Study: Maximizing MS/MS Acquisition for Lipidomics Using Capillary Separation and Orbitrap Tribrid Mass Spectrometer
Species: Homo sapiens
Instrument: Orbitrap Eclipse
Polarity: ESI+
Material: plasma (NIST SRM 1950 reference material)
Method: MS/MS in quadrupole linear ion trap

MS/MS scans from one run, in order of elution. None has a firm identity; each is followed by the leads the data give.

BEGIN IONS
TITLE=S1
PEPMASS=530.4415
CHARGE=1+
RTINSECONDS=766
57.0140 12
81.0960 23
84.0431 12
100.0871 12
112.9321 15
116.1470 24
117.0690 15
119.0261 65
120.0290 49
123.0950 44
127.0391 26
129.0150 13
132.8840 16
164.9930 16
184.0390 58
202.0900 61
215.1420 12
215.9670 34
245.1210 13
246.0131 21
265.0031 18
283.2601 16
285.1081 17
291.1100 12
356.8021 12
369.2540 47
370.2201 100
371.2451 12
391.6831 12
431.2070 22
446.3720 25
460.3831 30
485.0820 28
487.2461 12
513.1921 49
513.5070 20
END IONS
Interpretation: Ion formula probably C30H60NO6+. Much of the strong signal is not assigned to this ion.

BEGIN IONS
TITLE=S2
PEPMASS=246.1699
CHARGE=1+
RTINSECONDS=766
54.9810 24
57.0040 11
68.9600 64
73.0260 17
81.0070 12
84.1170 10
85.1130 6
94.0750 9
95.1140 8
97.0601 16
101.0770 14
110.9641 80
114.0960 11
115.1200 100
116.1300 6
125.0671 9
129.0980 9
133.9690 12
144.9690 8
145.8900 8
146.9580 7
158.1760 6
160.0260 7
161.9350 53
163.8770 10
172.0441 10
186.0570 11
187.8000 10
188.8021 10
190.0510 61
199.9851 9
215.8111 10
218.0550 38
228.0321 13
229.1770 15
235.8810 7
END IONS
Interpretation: Ion formula probably C12H24NO4+. Much of the strong signal is not assigned to this ion.

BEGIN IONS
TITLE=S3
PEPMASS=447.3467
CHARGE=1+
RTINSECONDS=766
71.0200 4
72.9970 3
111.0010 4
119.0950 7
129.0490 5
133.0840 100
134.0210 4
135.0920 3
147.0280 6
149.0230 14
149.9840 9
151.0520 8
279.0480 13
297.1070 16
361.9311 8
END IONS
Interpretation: Ion formula probably C28H47O4+. Much of the strong signal is not assigned to this ion.

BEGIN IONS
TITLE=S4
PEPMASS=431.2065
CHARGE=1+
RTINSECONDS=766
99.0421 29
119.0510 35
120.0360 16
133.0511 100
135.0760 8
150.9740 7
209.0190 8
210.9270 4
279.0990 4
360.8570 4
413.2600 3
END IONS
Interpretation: Ion formula C24H31O7+; adduct and structure open. A better scan would help confirm this. Much of the strong signal is not assigned to this ion.

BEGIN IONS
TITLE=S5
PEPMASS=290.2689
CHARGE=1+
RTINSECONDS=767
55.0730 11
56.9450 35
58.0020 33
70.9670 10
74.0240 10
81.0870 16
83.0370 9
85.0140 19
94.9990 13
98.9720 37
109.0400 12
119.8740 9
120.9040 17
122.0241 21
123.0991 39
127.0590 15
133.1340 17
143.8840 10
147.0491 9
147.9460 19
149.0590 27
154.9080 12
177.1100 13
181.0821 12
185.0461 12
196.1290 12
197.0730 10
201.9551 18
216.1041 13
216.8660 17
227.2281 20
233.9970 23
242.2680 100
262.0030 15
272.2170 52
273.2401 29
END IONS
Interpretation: Ion formula probably C16H36NO3+. Another ion of the same compound would help confirm this.

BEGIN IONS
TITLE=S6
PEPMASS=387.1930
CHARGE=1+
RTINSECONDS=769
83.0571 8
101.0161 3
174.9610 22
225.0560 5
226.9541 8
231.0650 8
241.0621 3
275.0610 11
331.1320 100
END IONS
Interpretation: Ion formula probably C21H27N2O5+. A better scan would help confirm this.

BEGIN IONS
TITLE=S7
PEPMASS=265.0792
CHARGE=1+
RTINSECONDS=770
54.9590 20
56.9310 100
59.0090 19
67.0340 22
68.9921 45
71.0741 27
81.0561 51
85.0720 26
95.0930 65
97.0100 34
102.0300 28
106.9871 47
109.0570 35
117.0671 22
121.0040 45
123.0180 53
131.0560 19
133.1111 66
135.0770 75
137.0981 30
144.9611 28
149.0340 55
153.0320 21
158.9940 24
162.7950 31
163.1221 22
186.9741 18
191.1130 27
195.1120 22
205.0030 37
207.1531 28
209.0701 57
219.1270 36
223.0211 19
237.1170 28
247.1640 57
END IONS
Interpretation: No confident formula. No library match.

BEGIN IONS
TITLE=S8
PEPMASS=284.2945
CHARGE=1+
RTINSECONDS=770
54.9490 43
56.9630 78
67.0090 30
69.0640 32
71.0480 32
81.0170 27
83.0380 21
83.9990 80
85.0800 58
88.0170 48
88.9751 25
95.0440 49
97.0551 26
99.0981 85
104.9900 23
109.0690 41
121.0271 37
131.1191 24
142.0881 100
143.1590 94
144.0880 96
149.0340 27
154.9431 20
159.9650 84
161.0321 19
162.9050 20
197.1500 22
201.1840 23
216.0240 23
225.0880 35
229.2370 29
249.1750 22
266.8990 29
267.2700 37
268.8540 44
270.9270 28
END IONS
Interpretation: Ion formula probably C18H38NO+. Much of the strong signal is not assigned to this ion.

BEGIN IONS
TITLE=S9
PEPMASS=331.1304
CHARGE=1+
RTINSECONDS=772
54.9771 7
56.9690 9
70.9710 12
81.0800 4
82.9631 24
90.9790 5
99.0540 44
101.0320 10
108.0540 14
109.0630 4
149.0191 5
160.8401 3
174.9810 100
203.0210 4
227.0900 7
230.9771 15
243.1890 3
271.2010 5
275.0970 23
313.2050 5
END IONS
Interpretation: Ion formula probably C17H24KO4+. Another ion of the same compound would help confirm this. Much of the strong signal is not assigned to this ion.

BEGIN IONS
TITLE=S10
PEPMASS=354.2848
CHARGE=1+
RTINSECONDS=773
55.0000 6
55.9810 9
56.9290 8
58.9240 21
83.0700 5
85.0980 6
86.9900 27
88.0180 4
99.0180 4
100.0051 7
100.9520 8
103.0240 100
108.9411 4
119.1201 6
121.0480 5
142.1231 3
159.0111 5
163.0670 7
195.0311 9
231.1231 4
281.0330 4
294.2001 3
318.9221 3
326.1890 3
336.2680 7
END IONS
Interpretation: Ion formula C17H40NO6+; adduct and structure open. A better scan would help confirm this. Much of the strong signal is not assigned to this ion.

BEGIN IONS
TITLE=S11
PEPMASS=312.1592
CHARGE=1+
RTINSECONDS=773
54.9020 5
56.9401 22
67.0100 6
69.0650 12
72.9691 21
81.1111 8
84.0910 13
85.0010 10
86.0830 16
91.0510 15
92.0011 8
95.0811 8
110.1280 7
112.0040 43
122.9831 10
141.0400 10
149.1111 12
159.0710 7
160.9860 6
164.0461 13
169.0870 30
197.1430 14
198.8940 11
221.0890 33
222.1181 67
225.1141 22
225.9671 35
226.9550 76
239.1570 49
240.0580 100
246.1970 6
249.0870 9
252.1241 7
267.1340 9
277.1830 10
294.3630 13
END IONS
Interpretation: Ion formula probably C19H22NO3+. Much of the strong signal is not assigned to this ion.

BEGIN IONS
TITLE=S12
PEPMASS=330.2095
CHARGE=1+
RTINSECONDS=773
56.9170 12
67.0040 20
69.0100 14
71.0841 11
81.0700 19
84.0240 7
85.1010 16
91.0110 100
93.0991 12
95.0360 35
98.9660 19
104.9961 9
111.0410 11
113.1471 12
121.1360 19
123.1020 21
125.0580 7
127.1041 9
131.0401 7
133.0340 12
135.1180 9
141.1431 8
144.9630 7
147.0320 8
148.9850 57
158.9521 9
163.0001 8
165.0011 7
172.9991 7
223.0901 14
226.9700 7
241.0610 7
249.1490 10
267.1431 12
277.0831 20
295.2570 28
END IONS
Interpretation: No confident formula. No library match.

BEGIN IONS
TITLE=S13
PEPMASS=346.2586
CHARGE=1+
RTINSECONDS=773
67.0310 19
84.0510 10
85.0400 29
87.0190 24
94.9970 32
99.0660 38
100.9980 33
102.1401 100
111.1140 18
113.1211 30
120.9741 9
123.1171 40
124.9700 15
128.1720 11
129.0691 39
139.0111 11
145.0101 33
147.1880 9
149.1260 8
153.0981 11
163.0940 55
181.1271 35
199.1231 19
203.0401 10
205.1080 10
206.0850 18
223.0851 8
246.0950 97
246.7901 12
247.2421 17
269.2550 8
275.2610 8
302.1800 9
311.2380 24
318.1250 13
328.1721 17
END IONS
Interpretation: No confident formula. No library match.

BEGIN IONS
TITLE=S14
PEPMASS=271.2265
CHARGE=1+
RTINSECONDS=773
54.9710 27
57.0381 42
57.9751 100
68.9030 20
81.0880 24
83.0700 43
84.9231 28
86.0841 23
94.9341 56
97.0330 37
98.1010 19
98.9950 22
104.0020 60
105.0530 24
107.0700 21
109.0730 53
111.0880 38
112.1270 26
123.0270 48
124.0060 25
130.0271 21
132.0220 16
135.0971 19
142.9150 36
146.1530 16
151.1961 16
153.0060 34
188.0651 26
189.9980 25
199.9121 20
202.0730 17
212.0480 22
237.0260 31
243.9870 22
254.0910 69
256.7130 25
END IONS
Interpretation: Ion formula probably C16H31O3+. Another ion of the same compound would help confirm this. Much of the strong signal is not assigned to this ion.

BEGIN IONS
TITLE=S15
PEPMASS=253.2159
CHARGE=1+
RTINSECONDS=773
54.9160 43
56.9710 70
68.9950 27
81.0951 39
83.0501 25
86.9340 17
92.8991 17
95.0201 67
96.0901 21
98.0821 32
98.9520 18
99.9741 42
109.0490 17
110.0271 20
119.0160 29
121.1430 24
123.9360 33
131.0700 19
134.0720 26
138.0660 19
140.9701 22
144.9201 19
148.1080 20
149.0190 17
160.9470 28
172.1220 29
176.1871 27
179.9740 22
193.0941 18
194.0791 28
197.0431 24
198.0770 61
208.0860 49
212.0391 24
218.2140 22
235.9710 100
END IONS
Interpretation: No confident formula. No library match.

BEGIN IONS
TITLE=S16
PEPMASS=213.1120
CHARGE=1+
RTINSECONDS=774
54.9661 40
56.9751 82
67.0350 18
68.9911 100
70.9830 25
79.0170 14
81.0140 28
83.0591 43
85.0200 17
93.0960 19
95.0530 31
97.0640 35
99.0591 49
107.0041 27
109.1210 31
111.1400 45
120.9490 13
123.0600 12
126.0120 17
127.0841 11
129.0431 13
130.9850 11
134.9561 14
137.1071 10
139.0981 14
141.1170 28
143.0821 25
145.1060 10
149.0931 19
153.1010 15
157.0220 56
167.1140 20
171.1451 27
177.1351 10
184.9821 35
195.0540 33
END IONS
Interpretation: Mass differences fit HCl to 177.1351. No confident formula. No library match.
